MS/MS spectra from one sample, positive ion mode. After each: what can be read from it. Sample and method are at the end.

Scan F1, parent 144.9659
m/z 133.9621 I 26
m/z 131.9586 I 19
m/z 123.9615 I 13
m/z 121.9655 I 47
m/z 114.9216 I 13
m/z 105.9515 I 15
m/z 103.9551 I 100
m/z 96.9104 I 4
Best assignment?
Likely inorganic or metal-containing ion. (p = 0.80). It comes off at 9.1 min.

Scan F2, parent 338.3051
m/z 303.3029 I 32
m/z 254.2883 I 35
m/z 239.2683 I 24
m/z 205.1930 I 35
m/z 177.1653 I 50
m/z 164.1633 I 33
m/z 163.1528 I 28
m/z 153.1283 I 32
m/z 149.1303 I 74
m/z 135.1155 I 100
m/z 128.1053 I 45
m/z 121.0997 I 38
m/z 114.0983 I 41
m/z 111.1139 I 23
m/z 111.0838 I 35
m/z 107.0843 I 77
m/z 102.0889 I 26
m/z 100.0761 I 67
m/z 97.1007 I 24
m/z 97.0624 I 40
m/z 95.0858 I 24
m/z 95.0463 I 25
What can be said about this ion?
Ion formula probably C21H40NO2+. Much of the strong signal is not assigned to this ion. It comes off at 8.3 min.

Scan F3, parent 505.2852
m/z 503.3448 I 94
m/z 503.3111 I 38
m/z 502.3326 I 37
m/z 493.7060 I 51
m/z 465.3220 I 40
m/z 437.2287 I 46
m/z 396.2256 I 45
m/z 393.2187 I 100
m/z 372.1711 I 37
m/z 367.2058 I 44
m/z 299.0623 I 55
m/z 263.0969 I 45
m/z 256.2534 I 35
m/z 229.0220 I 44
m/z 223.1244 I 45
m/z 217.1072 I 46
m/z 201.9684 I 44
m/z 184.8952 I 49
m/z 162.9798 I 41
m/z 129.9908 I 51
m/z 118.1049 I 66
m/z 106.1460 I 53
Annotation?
Precursor loses C5H8 to 437.2287. Formula: undetermined. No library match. It comes off at 8.6 min.

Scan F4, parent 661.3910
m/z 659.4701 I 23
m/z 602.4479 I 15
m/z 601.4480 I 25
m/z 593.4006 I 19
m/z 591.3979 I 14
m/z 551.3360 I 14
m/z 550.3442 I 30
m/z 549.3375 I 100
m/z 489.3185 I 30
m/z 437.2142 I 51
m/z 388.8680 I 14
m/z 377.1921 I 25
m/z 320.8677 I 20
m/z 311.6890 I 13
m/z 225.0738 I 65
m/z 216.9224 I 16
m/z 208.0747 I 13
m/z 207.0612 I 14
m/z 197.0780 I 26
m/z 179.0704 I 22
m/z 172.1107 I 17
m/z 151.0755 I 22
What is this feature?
Tentative formulas, best first: C35H58NaO10+ (score 0.09, explains 75%). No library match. It comes off at 8.4 min.

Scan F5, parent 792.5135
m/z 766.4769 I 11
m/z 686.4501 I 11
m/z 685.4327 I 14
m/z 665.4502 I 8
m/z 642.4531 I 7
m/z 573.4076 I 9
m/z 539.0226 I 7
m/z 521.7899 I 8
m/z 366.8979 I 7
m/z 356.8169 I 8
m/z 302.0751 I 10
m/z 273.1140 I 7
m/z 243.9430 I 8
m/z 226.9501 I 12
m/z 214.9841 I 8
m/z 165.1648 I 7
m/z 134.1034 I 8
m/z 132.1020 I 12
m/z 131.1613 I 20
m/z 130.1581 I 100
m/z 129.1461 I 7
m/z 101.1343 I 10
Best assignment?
Fragments with one fitting formula: 165.1648 C12H21+, 130.1581 C8H20N+, 101.1343 C7H17+. Formula: undetermined. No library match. It comes off at 8.9 min.

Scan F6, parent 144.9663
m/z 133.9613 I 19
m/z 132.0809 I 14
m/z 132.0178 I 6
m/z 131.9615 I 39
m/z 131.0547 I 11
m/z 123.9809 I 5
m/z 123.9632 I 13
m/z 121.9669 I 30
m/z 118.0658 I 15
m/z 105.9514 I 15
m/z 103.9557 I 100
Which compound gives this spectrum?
Likely inorganic or metal-containing ion. (p = 0.80). It comes off at 8.3 min.

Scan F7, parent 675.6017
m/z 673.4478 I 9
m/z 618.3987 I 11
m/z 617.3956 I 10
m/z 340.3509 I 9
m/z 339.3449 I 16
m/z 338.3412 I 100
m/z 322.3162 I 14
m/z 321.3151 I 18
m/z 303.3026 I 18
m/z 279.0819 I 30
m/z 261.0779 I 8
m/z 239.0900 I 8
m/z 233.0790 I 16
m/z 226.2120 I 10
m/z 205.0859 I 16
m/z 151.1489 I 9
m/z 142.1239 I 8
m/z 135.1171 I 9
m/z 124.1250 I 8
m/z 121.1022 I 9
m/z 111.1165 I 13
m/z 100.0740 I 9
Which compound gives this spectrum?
Ion formula probably C42H79N2O4+. (p = 0.68). It comes off at 8.3 min.
Peak formulas, by exact mass: 338.3412: C22H44NO+; 321.3151: C22H41O+; 233.0790: C13H13O4+; 205.0859: C12H13O3+; 151.1489: C11H19+; 142.1239: C8H16NO+; 135.1171: C10H15+; 121.1022: C9H13+; 111.1165: C8H15+

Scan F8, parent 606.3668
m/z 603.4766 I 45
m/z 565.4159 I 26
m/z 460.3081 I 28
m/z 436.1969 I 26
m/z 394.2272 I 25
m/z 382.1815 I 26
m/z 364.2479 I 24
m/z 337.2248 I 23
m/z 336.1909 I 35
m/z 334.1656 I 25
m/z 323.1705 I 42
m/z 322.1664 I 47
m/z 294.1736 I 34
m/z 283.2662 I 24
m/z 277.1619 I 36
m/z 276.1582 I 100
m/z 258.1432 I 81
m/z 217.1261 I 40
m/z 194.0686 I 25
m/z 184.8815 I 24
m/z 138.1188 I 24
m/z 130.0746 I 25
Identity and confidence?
Precursor loses C6H10O4 to 460.3081. Formula: undetermined. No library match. It comes off at 8.3 min.

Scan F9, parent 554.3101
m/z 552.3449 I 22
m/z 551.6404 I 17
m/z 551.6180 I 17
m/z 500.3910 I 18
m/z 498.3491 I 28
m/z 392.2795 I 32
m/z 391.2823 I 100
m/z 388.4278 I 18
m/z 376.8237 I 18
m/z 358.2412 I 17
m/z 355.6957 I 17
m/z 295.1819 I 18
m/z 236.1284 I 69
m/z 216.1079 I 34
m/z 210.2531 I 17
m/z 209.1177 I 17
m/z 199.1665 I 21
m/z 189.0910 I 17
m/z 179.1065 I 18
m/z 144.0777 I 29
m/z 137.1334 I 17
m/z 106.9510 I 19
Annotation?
Fragments with one fitting formula: 137.1334 C10H17+. Formula: undetermined. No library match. It comes off at 8.1 min.

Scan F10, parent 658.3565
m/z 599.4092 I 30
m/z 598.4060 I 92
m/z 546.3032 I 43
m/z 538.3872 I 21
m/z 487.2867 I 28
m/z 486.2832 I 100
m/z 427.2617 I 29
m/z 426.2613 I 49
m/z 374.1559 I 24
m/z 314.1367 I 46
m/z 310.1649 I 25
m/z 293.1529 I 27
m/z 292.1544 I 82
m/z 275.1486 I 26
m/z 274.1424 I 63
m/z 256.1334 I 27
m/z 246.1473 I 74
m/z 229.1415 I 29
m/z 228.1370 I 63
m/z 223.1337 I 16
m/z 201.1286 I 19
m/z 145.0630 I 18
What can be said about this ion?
Ion formula probably C36H52NO10+. This spectrum alone may not be enough to confirm it. (p = 0.58). It comes off at 8.1 min.
Peak formulas, by exact mass: 546.3032: C30H44NO8+ (loss of C6H8O2); 486.2832: C28H40NO6+ (loss of C8H12O4); 310.1649: C16H24NO5+; 293.1529: C20H21O2+; 292.1544: C16H22NO4+; 274.1424: C16H20NO3+; 256.1334: C16H18NO2+; 228.1370: C15H18NO+; 223.1337: C13H19O3+; 201.1286: C14H17O+

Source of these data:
Instrument: maXis
Preparation in this study: Compounds diluted from 10 mM DMSO stock to 10 µM in methanol; Kinetex C18 column, 7 min water-acetonitrile gradient with 0.1% formic acid; maXis qTOF, positive ESI, data-dependent MS/MS.
Sample: method: Bruker maXis qTOF, positive ESI, C18 reversed phase LC-MS/MS; material: natural product library compound MLS000736497; run type: standard
Dataset: NIH Natural Products Library
